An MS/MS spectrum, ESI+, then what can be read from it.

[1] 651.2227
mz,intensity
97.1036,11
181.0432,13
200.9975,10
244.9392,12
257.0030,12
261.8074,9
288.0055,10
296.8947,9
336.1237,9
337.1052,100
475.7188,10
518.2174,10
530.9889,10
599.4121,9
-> Ion formula probably C36H36NaO10+. This ion alone may not settle the call. tR 5.3 min.

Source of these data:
Acquired on: maXis
Sample: run type: pooled QC
Title: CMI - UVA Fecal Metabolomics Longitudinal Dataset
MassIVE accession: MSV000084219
